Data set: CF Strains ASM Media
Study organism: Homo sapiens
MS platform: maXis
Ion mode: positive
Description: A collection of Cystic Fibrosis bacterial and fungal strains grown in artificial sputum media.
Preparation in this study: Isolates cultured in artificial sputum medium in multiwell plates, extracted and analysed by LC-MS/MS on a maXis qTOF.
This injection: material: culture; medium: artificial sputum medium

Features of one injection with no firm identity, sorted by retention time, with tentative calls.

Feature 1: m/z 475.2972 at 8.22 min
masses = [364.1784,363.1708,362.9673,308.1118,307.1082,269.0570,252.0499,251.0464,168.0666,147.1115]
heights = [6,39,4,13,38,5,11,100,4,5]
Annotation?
Tentatively bis(2,4-ditert-butylphenyl) hydrogen phosphate, CC(C)(C)c1ccc(OP(=O)(O)Oc2ccc(C(C)(C)C)cc2C(C)(C)C)c(C(C)(C)C)c1 (C28H43O4P, [M+H]+). Class: Organic phosphoric acids and derivatives.
Possible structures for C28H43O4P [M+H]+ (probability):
  bis(2,4-ditert-butylphenyl) hydrogen phosphate, CC(C)(C)c1ccc(OP(=O)(O)Oc2ccc(C(C)(C)C)cc2C(C)(C)C)c(C(C)(C)C)c1: 0.67
  something else: 0.33
Peak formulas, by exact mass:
  251.0464 = C12H12O4P+
  307.1082 = C16H20O4P+
  363.1708 = C20H28O4P+

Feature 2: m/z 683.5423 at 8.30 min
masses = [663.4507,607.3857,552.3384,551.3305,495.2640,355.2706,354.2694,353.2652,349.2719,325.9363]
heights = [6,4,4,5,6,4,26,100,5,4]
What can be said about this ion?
Ion formula C38H76NaO8+; adduct and structure open. This scan alone may not settle the call.
Peak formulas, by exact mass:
  353.2652 = C19H38NaO4+

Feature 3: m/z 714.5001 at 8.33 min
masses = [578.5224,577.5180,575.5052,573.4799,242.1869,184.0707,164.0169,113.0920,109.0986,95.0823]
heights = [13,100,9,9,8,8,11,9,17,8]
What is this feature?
Tentative composition C37H74NNaO8P+. Another ion of the same compound would help confirm this.
Peak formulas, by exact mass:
  577.5180 = C35H70NaO4+

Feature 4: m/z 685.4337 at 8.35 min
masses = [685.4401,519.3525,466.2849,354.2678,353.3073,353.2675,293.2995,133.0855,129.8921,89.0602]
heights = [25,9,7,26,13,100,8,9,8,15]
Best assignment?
Tentative composition C42H63NaO4P+. Another ion of the same compound would help confirm this.

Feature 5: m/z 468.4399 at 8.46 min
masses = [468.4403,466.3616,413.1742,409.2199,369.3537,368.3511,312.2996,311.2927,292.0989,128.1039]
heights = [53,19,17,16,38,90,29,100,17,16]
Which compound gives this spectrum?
Tentative composition C29H58NO3+.

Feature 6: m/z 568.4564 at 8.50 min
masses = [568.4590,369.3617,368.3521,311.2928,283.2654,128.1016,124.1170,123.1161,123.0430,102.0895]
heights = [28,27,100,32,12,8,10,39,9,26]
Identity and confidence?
Tentative composition C33H62NO6+.
Peak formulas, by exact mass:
  123.0430 = C7H7O2+
  123.1161 = C9H15+
  283.2654 = C18H35O2+
  311.2928 = C20H39O2+
  368.3521 = C23H46NO2+
  568.4590 = precursor

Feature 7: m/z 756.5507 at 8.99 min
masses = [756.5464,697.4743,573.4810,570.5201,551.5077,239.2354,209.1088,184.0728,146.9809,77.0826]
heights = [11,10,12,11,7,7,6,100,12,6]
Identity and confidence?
C42H79NO8P+; most likely C42H78NO8P as [M+H]+. No structure assigned. Class: Glycerophospholipids.
Peak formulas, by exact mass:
  184.0728 = C5H15NO4P+
  239.2354 = C16H31O+
  756.5464 = precursor

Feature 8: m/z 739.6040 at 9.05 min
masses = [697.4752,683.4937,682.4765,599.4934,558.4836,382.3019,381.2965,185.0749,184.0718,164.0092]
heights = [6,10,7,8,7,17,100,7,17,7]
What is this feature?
Ion formula C42H84NaO8+; adduct and structure open. This scan alone may not settle the call.
Peak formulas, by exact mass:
  381.2965 = C21H42NaO4+
  599.4934 = C35H67O7+

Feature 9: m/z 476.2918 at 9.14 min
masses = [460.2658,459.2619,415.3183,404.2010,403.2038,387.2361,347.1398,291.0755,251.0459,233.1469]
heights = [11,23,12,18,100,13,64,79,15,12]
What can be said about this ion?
Tentative composition C29H38N3O3+.
Peak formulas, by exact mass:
  291.0755 = C17H11N2O3+
  347.1398 = C21H19N2O3+
  403.2038 = C25H27N2O3+
  459.2619 = C29H35N2O3+

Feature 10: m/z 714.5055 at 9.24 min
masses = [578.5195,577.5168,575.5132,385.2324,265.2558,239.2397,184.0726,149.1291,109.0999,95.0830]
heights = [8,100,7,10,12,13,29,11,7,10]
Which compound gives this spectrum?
C39H73NO8P+; most likely C39H72NO8P as [M+H]+. No structure assigned.
Peak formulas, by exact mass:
  109.0999 = C8H13+
  184.0726 = C5H15NO4P+
  577.5168 = C37H69O4+

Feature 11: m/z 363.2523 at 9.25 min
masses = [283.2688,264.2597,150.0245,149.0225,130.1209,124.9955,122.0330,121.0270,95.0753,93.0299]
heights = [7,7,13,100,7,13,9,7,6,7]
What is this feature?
[M+H]+ of C22H34O4; a weak lead is Diheptyl phthalate, CCCCCCCOC(=O)c1ccccc1C(=O)OCCCCCCC or something close to it. Class: Benzene and substituted derivatives.
Possible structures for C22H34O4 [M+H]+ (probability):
  Diheptyl phthalate, CCCCCCCOC(=O)c1ccccc1C(=O)OCCCCCCC: 0.34
  Diisoheptyl phthalate, CC(C)CCCCOC(=O)c1ccccc1C(=O)OCCCCC(C)C: 0.04
  2-O-heptan-4-yl 1-O-heptyl benzene-1,2-dicarboxylate, CCCCCCCOC(=O)c1ccccc1C(=O)OC(CCC)CCC: 0.03
  2-tetradecoxycarbonylbenzoic acid, CCCCCCCCCCCCCCOC(=O)c1ccccc1C(=O)O: 0.03
  something else: 0.56
Peak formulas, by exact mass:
  149.0225 = C8H5O3+

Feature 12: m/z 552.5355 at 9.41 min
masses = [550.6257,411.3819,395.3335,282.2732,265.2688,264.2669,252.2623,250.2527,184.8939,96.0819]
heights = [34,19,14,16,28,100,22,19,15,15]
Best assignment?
A weak lead: Cer 35:1;O2, C35H69NO3, [M+H]+. Much of the strong signal is not assigned to this ion.

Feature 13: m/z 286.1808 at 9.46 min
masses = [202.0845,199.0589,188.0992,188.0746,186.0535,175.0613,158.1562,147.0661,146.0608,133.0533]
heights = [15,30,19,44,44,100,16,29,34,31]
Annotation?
C18H24NO2+; most likely C18H23NO2 as [M+H]+. No structure assigned. Much of the strong signal is not assigned to this ion.

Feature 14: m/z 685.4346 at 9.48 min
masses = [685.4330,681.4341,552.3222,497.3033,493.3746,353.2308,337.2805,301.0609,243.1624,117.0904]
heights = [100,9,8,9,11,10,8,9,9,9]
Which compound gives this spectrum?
Tentative composition C42H63NaO4P+. Another ion of the same compound would help confirm this.

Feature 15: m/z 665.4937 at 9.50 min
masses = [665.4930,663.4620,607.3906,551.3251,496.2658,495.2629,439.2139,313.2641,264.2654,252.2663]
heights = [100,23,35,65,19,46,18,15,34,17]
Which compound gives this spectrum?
Tentative composition C35H71NO8P+. The selected precursor is its M+1 isotope peak.

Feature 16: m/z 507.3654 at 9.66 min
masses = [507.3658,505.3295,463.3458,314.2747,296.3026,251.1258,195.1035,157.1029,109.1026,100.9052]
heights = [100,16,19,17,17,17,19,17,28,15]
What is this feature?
Tentative composition C28H52NaO6+. This spectrum alone may not be enough to confirm it. Much of the strong signal is not assigned to this ion.

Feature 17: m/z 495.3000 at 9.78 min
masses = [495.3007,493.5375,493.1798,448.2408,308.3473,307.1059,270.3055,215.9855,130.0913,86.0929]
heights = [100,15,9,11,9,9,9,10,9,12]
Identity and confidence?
Ion formula C29H45NaO3P+; adduct and structure open. Another ion of the same compound would help confirm this.

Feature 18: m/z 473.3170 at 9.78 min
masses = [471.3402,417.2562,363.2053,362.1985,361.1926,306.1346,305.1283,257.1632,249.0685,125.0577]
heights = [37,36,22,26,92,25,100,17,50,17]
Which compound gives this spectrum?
Ion formula C29H46O3P+; adduct and structure open. This scan alone may not settle the call.

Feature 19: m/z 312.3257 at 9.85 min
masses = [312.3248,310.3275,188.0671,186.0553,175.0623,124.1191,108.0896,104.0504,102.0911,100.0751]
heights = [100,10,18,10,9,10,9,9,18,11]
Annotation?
Tentative composition C20H42NO+. This scan alone may not settle the call.

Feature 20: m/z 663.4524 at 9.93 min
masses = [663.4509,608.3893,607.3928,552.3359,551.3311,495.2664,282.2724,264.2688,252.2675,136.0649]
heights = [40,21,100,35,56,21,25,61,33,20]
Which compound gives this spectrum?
[M+H]+ of C42H63O4P; a weak lead is Tris(2,4-di-tert-butylphenyl)phosphate, CC(C)(C)c1ccc(OP(=O)(Oc2ccc(C(C)(C)C)cc2C(C)(C)C)Oc2ccc(C(C)(C)C)cc2C(C)(C)C)c(C(C)(C)C)c1 or something close to it.

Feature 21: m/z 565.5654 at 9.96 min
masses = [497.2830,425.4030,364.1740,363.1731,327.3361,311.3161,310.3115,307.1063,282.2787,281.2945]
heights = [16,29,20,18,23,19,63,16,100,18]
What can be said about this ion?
[M+H]+ of C36H72N2O2; a weak lead is N-[2-(hexadecanoylamino)ethyl]octadecanamide, CCCCCCCCCCCCCCCCCC(=O)NCCNC(=O)CCCCCCCCCCCCCCC or something close to it. This scan alone may not settle the call.
Possible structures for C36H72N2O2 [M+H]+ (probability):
  N-[2-(hexadecanoylamino)ethyl]octadecanamide, CCCCCCCCCCCCCCCCCC(=O)NCCNC(=O)CCCCCCCCCCCCCCC: 0.67
  something else: 0.33
Peak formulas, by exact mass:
  281.2945 = C18H37N2+
  282.2787 = C18H36NO+
  310.3115 = C20H40NO+
  327.3361 = C20H43N2O+

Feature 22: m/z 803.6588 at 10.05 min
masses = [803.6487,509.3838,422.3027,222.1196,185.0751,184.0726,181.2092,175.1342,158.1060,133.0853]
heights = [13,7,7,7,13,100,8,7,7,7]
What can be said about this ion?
Tentative composition C45H92N2O7P+. This scan alone may not settle the call.
Peak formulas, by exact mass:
  175.1342 = C9H19O3+
  184.0726 = C5H15NO4P+

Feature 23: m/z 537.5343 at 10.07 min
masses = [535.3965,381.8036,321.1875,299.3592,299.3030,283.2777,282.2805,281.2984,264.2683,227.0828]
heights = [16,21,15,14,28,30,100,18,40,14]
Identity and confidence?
Tentative composition C34H69N2O2+. This scan alone may not settle the call.

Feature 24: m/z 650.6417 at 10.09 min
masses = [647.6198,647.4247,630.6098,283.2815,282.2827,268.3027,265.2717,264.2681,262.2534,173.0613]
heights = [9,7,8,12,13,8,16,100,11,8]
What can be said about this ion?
Probably Cer 42:1;O2, C42H83NO3, as [M+H]+.
Peak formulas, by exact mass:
  262.2534 = C18H32N+
  264.2681 = C18H34N+

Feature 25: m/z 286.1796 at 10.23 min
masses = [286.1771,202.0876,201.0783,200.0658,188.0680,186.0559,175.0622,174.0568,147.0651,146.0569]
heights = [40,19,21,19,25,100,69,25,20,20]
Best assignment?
Tentative composition C18H24NO2+. Much of the strong signal is not assigned to this ion.

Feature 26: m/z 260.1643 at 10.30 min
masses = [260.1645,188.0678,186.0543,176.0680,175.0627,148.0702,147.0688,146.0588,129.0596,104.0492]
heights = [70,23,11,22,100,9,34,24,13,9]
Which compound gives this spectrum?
[M+H]+ of C16H21NO2; a weak lead is 2-heptyl-3-hydroxy-4(1H)-Quinolone, CCCCCCCc1nc2ccccc2c(O)c1O or something close to it. Class: Quinolines and derivatives.
Possible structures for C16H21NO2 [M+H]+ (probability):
  2-heptyl-3-hydroxy-4(1H)-Quinolone, CCCCCCCc1nc2ccccc2c(O)c1O: 0.31
  something else: 0.69
Peak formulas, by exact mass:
  104.0492 = C7H6N+
  146.0588 = C9H8NO+
  260.1645 = precursor

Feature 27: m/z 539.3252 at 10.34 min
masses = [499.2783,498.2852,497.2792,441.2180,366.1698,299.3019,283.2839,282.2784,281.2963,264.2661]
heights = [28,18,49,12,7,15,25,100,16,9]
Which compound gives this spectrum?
Tentative composition C31H49NaO4P+. Another ion of the same compound would help confirm this. Much of the strong signal is not assigned to this ion.

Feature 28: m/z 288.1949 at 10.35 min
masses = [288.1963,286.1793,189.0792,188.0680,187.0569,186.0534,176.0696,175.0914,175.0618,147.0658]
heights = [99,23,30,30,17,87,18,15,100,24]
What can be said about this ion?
Tentative composition C18H26NO2+.

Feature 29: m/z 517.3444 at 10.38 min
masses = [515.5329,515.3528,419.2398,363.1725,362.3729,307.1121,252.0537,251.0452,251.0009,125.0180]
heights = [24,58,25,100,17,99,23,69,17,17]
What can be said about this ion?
Ion formula C31H50O4P+; adduct and structure open. This scan alone may not settle the call.

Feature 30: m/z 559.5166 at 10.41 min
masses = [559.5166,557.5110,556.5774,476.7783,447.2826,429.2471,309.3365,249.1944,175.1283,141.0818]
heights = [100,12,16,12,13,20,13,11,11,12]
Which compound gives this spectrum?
Tentative composition C34H68N2NaO2+. Another ion of the same compound would help confirm this.

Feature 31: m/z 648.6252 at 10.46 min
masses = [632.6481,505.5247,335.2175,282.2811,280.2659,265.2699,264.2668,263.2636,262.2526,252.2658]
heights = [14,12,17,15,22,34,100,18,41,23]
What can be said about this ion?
Probably Cer 42:2;O2, C42H81NO3, as [M+H]+.
Peak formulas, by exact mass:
  262.2526 = C18H32N+
  264.2668 = C18H34N+
  280.2659 = C18H34NO+
  282.2811 = C18H36NO+

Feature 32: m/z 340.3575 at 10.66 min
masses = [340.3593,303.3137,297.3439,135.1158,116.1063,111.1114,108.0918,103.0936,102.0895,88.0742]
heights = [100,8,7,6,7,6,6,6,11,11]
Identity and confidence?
C22H46NO+; most likely C22H45NO as [M+H]+. No structure assigned.

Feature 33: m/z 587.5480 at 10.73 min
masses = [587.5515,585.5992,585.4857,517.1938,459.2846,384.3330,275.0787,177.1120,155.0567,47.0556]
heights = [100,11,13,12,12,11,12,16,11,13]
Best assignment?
Tentative composition C36H72N2NaO2+. Another ion of the same compound would help confirm this.

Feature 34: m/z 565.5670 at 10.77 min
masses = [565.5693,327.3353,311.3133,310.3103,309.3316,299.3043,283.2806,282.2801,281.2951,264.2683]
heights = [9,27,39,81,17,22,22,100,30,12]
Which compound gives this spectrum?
[M+H]+ of C36H72N2O2; a weak lead is N-[2-(hexadecanoylamino)ethyl]octadecanamide, CCCCCCCCCCCCCCCCCC(=O)NCCNC(=O)CCCCCCCCCCCCCCC or something close to it. This scan alone may not settle the call.
Possible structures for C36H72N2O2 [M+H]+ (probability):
  N-[2-(hexadecanoylamino)ethyl]octadecanamide, CCCCCCCCCCCCCCCCCC(=O)NCCNC(=O)CCCCCCCCCCCCCCC: 0.69
  something else: 0.31
Peak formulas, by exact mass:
  264.2683 = C18H34N+
  281.2951 = C18H37N2+
  282.2801 = C18H36NO+
  299.3043 = C18H39N2O+
  310.3103 = C20H40NO+
  327.3353 = C20H43N2O+
  565.5693 = precursor
